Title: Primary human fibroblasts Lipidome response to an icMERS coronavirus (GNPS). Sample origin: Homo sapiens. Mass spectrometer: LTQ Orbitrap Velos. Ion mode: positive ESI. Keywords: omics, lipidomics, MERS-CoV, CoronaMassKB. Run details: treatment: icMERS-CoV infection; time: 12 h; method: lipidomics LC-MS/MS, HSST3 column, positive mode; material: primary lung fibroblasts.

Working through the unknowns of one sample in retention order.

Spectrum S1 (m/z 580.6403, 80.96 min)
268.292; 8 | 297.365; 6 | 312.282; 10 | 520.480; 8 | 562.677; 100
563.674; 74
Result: Likely inorganic or metal-containing ion.

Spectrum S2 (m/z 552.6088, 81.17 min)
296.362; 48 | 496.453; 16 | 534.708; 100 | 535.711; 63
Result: Ion formula probably C37H78NO+. A better scan would help confirm this.

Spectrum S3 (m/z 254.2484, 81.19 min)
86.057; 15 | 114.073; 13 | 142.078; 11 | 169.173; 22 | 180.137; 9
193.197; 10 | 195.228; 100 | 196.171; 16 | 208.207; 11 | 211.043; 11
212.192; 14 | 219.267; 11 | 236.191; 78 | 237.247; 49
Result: Ion formula probably C16H32NO+. Some main peaks are unassigned, so the spectrum may be mixed.

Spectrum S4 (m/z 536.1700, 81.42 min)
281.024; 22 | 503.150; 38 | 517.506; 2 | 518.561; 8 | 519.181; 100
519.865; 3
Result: Likely siloxane background ion. A better scan would help confirm this.

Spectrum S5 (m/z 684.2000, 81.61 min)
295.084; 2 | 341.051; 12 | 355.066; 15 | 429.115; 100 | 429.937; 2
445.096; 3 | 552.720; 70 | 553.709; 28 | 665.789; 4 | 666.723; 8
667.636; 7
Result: Likely siloxane background ion. A better scan would help confirm this.

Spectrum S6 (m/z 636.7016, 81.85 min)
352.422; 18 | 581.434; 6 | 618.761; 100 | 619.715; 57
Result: Likely inorganic or metal-containing ion.

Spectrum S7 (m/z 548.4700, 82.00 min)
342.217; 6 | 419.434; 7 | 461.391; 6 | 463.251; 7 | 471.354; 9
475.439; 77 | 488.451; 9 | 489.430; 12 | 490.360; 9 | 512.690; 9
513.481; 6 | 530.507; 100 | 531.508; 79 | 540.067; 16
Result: Ion formula probably C34H62NO4+. A better scan would help confirm this.

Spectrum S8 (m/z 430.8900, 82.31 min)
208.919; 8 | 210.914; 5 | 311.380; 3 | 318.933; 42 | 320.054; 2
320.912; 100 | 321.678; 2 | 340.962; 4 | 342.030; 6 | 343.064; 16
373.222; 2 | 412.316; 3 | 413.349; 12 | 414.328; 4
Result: Likely inorganic or metal-containing ion. A better scan would help confirm this.

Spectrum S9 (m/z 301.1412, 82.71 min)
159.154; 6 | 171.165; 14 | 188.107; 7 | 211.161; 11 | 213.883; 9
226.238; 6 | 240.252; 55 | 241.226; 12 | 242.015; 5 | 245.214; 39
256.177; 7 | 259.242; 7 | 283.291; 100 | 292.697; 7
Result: The ion is C16H22NaO4+. This ion alone may not settle the call.

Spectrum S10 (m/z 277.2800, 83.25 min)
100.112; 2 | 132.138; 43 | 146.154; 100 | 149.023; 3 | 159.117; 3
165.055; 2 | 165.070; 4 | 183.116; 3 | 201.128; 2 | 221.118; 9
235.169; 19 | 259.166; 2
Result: No annotation.

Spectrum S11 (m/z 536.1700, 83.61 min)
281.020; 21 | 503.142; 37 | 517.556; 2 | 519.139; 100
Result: Likely siloxane background ion. A better scan would help confirm this.

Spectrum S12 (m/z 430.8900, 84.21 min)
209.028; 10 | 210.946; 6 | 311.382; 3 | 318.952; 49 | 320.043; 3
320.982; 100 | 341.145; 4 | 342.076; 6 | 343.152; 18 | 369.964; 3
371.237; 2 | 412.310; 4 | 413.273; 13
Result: Likely inorganic or metal-containing ion. A better scan would help confirm this.

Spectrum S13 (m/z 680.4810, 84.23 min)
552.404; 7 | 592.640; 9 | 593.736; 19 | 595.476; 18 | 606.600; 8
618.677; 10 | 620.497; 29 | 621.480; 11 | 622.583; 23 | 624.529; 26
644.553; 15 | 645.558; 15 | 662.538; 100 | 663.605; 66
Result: Ion formula probably C42H67NO4P+. This ion alone may not settle the call.

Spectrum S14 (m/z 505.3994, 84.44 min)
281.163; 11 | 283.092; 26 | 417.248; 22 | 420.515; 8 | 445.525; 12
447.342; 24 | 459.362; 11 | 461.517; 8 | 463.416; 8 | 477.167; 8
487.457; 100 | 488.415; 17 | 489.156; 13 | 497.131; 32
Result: Ion formula probably C30H53N2O4+. A better scan would help confirm this. Some main peaks are unassigned, so the spectrum may be mixed.

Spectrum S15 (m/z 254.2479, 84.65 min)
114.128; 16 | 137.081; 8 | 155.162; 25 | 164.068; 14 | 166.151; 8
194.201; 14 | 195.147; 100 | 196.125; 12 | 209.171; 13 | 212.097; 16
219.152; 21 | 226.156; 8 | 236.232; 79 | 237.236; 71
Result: Ion formula probably C16H32NO+. A better scan would help confirm this. Some main peaks are unassigned, so the spectrum may be mixed.

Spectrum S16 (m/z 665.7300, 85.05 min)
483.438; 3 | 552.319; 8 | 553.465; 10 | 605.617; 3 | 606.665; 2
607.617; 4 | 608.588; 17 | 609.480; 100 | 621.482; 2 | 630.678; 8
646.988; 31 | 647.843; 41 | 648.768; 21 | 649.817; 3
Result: Likely inorganic or metal-containing ion. A better scan would help confirm this.

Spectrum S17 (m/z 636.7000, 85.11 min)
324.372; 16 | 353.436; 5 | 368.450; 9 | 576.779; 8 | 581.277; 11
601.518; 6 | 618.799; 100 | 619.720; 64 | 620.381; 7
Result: Likely inorganic or metal-containing ion.

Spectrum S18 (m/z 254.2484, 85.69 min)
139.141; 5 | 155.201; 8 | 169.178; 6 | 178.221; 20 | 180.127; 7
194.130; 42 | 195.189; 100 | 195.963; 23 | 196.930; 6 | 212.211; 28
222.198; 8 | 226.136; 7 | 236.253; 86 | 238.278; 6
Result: Ion formula probably C16H32NO+. A better scan would help confirm this. Some main peaks are unassigned, so the spectrum may be mixed.

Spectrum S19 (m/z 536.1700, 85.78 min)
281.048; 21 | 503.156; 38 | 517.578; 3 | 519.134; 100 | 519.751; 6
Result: Likely siloxane background ion. A better scan would help confirm this.

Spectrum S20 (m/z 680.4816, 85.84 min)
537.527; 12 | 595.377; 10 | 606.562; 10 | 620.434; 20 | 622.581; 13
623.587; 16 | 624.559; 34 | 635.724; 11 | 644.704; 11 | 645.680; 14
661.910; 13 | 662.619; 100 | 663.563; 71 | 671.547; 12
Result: Ion formula probably C42H67NO4P+. This ion alone may not settle the call.

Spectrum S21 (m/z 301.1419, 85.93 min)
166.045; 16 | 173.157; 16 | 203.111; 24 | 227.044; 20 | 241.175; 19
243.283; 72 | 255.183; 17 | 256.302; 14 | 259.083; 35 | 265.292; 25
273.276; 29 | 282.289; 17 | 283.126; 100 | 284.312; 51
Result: The ion is C16H22NaO4+. This ion alone may not settle the call.

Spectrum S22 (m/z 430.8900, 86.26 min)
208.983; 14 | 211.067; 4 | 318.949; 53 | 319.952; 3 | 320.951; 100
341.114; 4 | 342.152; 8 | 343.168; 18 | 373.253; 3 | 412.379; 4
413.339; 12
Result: Likely inorganic or metal-containing ion. A better scan would help confirm this.

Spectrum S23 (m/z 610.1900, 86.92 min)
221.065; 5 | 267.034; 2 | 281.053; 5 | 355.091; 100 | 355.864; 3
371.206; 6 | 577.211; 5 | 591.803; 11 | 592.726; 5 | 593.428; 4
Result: Likely siloxane background ion. A better scan would help confirm this.

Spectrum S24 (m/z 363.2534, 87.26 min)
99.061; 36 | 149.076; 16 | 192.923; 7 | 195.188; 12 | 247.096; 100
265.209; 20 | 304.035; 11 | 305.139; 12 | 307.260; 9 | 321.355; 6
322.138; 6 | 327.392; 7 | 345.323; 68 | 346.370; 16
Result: The ion is C22H35O4+. A better scan would help confirm this. Some main peaks are unassigned, so the spectrum may be mixed.

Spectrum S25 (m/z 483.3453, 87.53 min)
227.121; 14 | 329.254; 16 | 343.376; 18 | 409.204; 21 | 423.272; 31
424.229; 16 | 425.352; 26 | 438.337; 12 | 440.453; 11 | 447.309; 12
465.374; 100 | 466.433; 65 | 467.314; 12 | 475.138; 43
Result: Ion formula probably C29H48NaO4+. This ion alone may not settle the call.

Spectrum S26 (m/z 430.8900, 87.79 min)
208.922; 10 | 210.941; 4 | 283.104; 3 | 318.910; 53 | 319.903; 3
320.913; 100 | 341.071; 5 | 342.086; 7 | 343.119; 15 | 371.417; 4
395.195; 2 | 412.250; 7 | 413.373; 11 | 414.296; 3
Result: Likely inorganic or metal-containing ion. A better scan would help confirm this.

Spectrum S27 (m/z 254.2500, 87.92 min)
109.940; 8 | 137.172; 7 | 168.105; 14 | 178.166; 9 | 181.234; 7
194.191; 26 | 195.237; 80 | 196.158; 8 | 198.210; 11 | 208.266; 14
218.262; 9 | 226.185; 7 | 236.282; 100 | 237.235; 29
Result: Ion formula probably C16H32NO+. A better scan would help confirm this. Some main peaks are unassigned, so the spectrum may be mixed.

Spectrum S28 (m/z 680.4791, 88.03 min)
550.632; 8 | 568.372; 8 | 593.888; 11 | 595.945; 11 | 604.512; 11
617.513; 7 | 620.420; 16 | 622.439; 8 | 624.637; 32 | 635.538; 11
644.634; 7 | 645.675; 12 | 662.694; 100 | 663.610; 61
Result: Ion formula probably C42H67NO4P+. This ion alone may not settle the call. Some main peaks are unassigned, so the spectrum may be mixed.

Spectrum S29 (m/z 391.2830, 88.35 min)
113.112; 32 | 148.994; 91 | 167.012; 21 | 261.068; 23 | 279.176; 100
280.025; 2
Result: Ion formula probably C24H39O4+. A better scan would help confirm this. Some main peaks are unassigned, so the spectrum may be mixed.
